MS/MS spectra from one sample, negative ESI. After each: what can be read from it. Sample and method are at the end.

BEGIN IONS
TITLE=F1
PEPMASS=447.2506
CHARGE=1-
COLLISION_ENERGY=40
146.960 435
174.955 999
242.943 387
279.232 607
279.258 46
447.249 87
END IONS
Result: C22H40O7P-; most likely C22H41O7P as [M-H]-. No structure assigned. Some main peaks are unassigned, so the spectrum may be mixed. The spectrum may be mixed. RT 9.7 min.

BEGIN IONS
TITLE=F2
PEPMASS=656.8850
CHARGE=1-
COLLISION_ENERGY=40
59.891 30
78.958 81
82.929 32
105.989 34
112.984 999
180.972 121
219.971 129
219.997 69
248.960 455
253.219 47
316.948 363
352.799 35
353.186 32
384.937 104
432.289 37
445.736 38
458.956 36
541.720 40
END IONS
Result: Likely inorganic or metal-containing ion. RT 9.8 min.

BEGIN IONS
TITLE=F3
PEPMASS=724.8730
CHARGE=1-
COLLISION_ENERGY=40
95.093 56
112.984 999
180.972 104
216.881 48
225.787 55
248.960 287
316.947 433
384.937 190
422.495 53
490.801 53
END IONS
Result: Likely salt cluster ion: C11H7O18F6Na8-. RT 9.8 min.

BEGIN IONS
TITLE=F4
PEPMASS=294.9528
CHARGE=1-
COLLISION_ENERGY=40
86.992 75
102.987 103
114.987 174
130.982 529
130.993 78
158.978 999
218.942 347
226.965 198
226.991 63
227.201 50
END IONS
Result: Likely inorganic or metal-containing ion. RT 9.8 min.

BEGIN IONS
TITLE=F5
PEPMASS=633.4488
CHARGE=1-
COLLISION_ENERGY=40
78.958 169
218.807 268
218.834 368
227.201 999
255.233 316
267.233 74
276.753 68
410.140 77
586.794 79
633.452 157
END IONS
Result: C34H66O8P-; most likely C34H67O8P as [M-H]-. No structure assigned. Likely class: Glycerophospholipids. RT 9.8 min.
Annotated peaks: 633.452 = C34H66O8P- (precursor); 267.233 = C17H31O2-; 255.233 = C16H31O2-; 227.201 = C14H27O2-; 78.958 = O3P-
Structure candidates for C34H67O8P [M-H]-, most likely first: CCCCCCCCCCCCCCCC(=O)OCC(COP(=O)(O)OC)OC(=O)CCCCCCCCCCCCC 28%; CCCCCCCCCCCCCCCC(=O)OC(COC(=O)CCCCCCCCCCCCC)COP(=O)(O)OC 22%; none of these 50%

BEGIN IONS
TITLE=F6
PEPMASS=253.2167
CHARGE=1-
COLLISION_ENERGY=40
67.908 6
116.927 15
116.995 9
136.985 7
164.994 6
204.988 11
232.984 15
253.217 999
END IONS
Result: Ion formula probably C16H29O2-. May be an in-source fragment. RT 9.8 min.

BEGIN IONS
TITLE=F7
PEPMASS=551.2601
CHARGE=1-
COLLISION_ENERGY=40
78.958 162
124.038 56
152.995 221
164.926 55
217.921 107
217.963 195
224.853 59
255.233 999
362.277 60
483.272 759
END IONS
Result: C23H45NaO11P-; most likely C22H45O9P as [M-H+HCOONa]-. No structure assigned. Another ion of the same compound would help confirm this. RT 9.8 min.
Annotated peaks: 255.233 = C16H31O2-; 78.958 = O3P-

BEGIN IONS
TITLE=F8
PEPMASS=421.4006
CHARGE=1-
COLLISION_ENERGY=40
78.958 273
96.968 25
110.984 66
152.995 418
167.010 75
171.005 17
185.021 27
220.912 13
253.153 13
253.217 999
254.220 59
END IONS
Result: C28H53O2-; most likely C28H54O2 as [M-H]-. No structure assigned. Likely class: Fatty Acyls. This scan alone may not settle the call. The spectrum may be mixed. RT 9.7 min.
Annotated peaks: 253.217 = C16H29O2-
Structure candidates for C28H54O2 [M-H]-, most likely first: dodecyl hexadec-11-enoate, CCCCC=CCCCCCCCCCC(=O)OCCCCCCCCCCCC 26%; none of these 74%

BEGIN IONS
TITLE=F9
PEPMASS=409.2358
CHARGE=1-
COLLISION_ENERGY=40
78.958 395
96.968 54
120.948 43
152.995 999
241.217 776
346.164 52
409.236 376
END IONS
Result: A weak lead: LPA 16:0, C19H39O7P, [M-H]-. RT 9.8 min.
Annotated peaks: 409.236 = C19H38O7P- (precursor); 241.217 = C15H29O2-; 152.995 = C3H6O5P-; 96.968 = H2O4P-; 78.958 = O3P-

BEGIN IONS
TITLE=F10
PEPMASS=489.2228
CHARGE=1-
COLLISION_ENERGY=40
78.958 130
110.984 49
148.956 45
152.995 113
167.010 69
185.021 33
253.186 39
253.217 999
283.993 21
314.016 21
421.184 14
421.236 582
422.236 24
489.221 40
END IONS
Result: C21H39NaO9P-; most likely C20H39O7P as [M-H+HCOONa]-. No structure assigned. Likely class: Glycerophospholipids. Another ion of the same compound would help confirm this. RT 9.8 min.
Annotated peaks: 489.221 = C21H39NaO9P- (precursor); 421.236 = C20H38O7P- (loss of CHNaO2); 253.217 = C16H29O2-; 78.958 = O3P-

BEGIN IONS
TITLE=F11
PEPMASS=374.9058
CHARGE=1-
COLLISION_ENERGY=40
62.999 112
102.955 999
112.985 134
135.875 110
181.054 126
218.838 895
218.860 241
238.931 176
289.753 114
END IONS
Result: Likely inorganic or metal-containing ion. The spectrum may be mixed. RT 9.7 min.

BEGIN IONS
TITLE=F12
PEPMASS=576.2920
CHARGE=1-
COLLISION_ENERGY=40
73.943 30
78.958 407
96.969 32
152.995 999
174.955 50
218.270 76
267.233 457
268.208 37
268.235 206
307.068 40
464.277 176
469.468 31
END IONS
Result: Ion formula probably C27H47NO10P-. Likely class: Glycerophospholipids. RT 9.8 min.
Annotated peaks: 464.277 = C22H43NO7P-; 267.233 = C17H31O2-; 152.995 = C3H6O5P-; 78.958 = O3P-

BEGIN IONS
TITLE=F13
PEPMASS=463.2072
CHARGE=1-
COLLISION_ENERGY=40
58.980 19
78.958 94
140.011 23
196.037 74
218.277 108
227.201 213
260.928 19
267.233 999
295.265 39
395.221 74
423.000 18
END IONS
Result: C19H37NaO9P-; most likely C18H37O7P as [M-H+HCOONa]-. No structure assigned. Likely class: Glycerophospholipids. Another ion of the same compound would help confirm this. The spectrum may be mixed. RT 9.8 min.
Annotated peaks: 395.221 = C18H36O7P- (loss of CHNaO2); 267.233 = C17H31O2-; 227.201 = C14H27O2-; 78.958 = O3P-

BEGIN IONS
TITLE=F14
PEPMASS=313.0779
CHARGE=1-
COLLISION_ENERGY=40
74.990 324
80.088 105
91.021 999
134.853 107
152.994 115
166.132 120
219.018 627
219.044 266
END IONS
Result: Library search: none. Tentative formulas, best first: C14H12F3N2O3- (76% of fragment height). The spectrum may be mixed. RT 9.8 min.

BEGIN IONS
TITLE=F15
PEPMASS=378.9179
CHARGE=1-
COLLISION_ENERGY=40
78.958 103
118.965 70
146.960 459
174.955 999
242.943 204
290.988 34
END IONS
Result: Likely inorganic or metal-containing ion. RT 9.7 min.

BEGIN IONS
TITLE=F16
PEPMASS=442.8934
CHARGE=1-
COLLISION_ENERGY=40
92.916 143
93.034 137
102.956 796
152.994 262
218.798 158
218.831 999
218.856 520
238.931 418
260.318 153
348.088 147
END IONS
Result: Likely inorganic or metal-containing ion. RT 9.7 min.

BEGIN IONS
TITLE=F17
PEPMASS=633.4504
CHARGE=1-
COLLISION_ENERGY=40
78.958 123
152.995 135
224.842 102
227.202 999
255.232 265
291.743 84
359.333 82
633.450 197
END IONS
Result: C34H66O8P-; most likely C34H67O8P as [M-H]-. No structure assigned. Likely class: Glycerophospholipids. RT 9.8 min.
Annotated peaks: 633.450 = C34H66O8P- (precursor); 359.333 = C25H43O-; 255.232 = C16H31O2-; 227.202 = C14H27O2-; 152.995 = C3H6O5P-; 78.958 = O3P-
Structure candidates for C34H67O8P [M-H]-, most likely first: CCCCCCCCCCCCCCCC(=O)OCC(COP(=O)(O)OC)OC(=O)CCCCCCCCCCCCC 28%; CCCCCCCCCCCCCCCC(=O)OC(COC(=O)CCCCCCCCCCCCC)COP(=O)(O)OC 22%; none of these 50%

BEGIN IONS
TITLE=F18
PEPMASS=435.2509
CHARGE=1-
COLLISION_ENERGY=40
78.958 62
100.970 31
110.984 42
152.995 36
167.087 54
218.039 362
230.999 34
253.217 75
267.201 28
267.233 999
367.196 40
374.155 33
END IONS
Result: Likely the lipid LPA 18:1 (C21H41O7P, [M-H]-). This scan alone may not settle the call. RT 9.8 min.
Annotated peaks: 267.233 = C17H31O2-; 253.217 = C16H29O2-; 167.087 = C13H11-; 110.984 = CH4O4P-; 78.958 = O3P-

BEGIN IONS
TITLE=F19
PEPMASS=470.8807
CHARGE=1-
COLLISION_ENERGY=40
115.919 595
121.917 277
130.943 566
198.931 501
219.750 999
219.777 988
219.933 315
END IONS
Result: Likely inorganic or metal-containing ion. RT 9.8 min.

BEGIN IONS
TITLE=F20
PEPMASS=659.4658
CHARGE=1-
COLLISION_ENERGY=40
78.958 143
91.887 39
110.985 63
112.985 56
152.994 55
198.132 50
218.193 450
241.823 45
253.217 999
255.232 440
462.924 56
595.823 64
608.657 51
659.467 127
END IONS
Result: C36H68O8P-; most likely C36H69O8P as [M-H]-. No structure assigned. Likely class: Glycerophospholipids. RT 9.7 min.
Annotated peaks: 659.467 = C36H68O8P- (precursor); 255.232 = C16H31O2-; 253.217 = C16H29O2-; 152.994 = C3H6O5P-; 110.985 = CH4O4P-; 78.958 = O3P-
Structure candidates for C36H69O8P [M-H]-, most likely first: CCCCC=CCCCCCCCCCC(=O)OC(COC(=O)CCCCCCCCCCCCCCC)COP(=O)(O)OC 30%; CCCCCCC=CCCCCCCCC(=O)OC(COC(=O)CCCCCCCCCCCCCC)COP(=O)(O)OCC 3%; none of these 67%

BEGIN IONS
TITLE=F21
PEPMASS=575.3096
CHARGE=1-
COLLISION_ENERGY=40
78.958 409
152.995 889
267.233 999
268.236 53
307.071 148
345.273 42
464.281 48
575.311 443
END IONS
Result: Ion formula probably C27H48N2O9P-. RT 9.8 min.
Annotated peaks: 575.311 = C27H48N2O9P- (precursor); 267.233 = C17H31O2-; 78.958 = O3P-

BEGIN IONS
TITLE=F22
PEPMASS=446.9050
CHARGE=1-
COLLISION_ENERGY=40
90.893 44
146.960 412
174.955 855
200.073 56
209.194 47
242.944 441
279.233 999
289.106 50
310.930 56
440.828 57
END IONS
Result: Likely inorganic or metal-containing ion. The spectrum may be mixed. RT 9.8 min.

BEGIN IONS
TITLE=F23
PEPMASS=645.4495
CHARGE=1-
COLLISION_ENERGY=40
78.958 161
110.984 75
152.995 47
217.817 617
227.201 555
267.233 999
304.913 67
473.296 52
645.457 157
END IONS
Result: C35H66O8P-; most likely C35H67O8P as [M-H]-. No structure assigned. Likely class: Glycerophospholipids. RT 9.8 min.
Annotated peaks: 267.233 = C17H31O2-; 227.201 = C14H27O2-; 152.995 = C3H6O5P-; 110.984 = CH4O4P-; 78.958 = O3P-
Structure candidates for C35H67O8P [M-H]-, most likely first: CCCCCCCC=CCCCCCCCC(=O)OC(COC(=O)CCCCCCCCCCCCC)COP(=O)(O)OC 26%; none of these 74%

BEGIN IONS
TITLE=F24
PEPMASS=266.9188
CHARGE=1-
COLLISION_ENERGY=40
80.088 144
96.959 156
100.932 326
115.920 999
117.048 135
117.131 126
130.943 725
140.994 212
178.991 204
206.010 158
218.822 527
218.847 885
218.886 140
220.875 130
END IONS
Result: Likely inorganic or metal-containing ion. The spectrum may be mixed. RT 9.7 min.

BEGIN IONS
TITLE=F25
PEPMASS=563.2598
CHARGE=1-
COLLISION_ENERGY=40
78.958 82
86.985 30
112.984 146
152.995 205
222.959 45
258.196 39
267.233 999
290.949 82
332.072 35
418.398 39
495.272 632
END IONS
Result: Ion formula probably C24H45NaO11P-. Another ion of the same compound would help confirm this. RT 9.7 min.
Annotated peaks: 267.233 = C17H31O2-; 112.984 = C2H2NaO4-; 78.958 = O3P-

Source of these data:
Source: Edwardsiella tarda
Acquired on: Agilent 6470A
Preparation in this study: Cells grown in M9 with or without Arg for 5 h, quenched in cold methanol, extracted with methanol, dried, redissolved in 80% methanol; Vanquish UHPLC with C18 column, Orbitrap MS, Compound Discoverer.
Sample metadata: time: 5 h; material: Bacterial cells; strain: ATCC 15947; treatment: exogenous L-arginine; medium: M9 minimal medium
Project: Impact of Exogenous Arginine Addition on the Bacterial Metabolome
